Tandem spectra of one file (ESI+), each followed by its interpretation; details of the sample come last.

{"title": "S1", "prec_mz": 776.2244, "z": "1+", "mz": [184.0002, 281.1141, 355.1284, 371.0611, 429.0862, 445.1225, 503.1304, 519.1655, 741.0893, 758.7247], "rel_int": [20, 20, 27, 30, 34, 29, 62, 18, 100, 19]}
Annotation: Likely siloxane background ion. A better scan would help confirm this. (p = 0.87). tR 46.3 min.

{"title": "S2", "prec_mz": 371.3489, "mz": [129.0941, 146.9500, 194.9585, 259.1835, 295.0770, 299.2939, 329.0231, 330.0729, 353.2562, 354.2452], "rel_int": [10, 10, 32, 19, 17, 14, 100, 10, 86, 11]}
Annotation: Tentative composition C23H47O3+. A better scan would help confirm this. Much of the strong signal is not assigned to this ion. tR 45.8 min.

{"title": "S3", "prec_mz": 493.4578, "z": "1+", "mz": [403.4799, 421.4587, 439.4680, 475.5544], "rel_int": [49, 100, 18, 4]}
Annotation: Tentative composition C32H61O3+. This ion alone may not settle the call. tR 51.0 min.

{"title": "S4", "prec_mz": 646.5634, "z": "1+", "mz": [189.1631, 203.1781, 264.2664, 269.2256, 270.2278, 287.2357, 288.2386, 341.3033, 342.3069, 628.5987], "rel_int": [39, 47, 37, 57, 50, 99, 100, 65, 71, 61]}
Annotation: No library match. No confident formula. tR 61.8 min.

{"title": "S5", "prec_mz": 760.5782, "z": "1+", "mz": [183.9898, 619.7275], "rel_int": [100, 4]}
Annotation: Tentative composition C42H83NO8P+. A better scan would help confirm this. Much of the strong signal is not assigned to this ion. tR 62.6 min.

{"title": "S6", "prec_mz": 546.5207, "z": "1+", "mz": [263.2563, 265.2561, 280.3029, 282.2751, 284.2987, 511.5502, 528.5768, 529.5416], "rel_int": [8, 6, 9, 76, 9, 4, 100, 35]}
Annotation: Tentative composition C36H68NO2+. Much of the strong signal is not assigned to this ion. tR 62.9 min.

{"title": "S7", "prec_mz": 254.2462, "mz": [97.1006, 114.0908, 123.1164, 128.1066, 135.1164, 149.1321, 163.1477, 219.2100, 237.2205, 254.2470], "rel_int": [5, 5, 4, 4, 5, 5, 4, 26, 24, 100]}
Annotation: A weak lead: FA 16:1 amide, C16H31NO, [M+H]+. (p = 0.55). tR 44.4 min.
Assigned peaks: m/z 254.2470 C16H32NO+ (precursor); m/z 237.2205 C16H29O+ loss of NH3; m/z 219.2100 C16H27+ loss of H2O + NH3; m/z 135.1164 C10H15+ loss of C6H17NO; m/z 128.1066 C7H14NO+ loss of C9H18; m/z 123.1164 C9H15+ loss of C7H17NO; m/z 114.0908 C6H12NO+ loss of C10H20; m/z 97.1006 C7H13+ loss of C9H19NO

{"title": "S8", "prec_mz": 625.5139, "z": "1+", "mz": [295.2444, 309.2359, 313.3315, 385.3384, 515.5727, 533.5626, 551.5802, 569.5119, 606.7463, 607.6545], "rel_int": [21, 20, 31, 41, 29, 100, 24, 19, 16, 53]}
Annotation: Tentative composition C41H69O4+. Much of the strong signal is not assigned to this ion. tR 60.9 min.

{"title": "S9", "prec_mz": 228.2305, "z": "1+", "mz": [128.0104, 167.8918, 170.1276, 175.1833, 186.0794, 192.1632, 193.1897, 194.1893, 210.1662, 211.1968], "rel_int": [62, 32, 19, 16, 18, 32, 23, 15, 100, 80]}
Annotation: Tentative composition C14H30NO+. Much of the strong signal is not assigned to this ion. tR 49.9 min.

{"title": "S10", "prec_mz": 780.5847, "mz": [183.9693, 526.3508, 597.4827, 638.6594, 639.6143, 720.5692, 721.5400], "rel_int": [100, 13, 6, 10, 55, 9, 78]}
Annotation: Tentative composition C45H83NO7P+. A better scan would help confirm this. tR 56.6 min.

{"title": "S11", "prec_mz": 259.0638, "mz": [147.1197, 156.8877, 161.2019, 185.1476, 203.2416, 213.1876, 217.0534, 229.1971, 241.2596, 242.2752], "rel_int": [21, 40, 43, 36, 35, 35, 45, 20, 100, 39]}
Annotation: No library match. No confident formula. Neutral losses: C2H2O to 217.0534. tR 42.1 min.

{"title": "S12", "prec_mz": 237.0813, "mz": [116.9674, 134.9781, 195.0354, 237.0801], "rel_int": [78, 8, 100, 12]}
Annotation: Reads as calcium adduct ion (CaC8H21O3S+). (p = 0.93). tR 53.4 min.

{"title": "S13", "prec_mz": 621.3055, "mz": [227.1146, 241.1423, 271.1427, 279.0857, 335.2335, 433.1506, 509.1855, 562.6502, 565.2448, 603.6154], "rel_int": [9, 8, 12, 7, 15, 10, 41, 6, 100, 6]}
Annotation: C33H51O7P2+; most likely C33H50O7P2 as [M+H]+. No structure assigned. Likely class: Benzene and substituted derivatives. A better scan would help confirm this. (p = 0.89). tR 43.7 min.
Assigned peaks: m/z 565.2448 C29H43O7P2+ loss of C4H8; m/z 335.2335 C17H36O4P+; m/z 241.1423 C13H21O4+
Chance of each structure for C33H50O7P2 [M+H]+: CC(C)(C)c1ccc(OP2OCC3(CO2)COP(=O)(Oc2ccc(C(C)(C)C)cc2C(C)(C)C)OC3)c(C(C)(C)C)c1 0.29; CC(C)(C)c1ccc(OP2(=O)OCC3(CO2)COP(=O)(c2ccc(C(C)(C)C)cc2C(C)(C)C)OC3)c(C(C)(C)C)c1 (in silico) 0.03; something else 0.68

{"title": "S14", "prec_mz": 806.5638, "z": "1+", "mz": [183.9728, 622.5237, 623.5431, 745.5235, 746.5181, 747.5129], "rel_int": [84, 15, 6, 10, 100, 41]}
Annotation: Tentative composition C46H81NO8P+. A better scan would help confirm this. tR 52.8 min.

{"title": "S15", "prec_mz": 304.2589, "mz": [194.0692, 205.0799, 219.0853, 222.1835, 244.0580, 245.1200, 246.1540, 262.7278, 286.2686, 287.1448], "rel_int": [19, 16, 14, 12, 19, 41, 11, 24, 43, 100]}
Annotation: The ion is C18H35NNaO+. This ion alone may not settle the call. Much of the strong signal is not assigned to this ion. tR 42.8 min.

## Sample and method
Organism or sample type: Homo sapiens
Acquired on: LTQ Orbitrap Velos
Preparation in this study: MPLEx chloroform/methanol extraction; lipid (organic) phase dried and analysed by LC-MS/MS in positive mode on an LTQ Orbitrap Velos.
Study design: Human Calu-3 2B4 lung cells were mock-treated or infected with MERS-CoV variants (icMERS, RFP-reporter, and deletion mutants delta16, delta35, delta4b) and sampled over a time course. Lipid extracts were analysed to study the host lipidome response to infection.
Time: 24 hours
Material: Calu-3 2B4 cells
Method: lipidomics, positive mode
Treatment: MERS-CoV delta4b mutant infection
Project: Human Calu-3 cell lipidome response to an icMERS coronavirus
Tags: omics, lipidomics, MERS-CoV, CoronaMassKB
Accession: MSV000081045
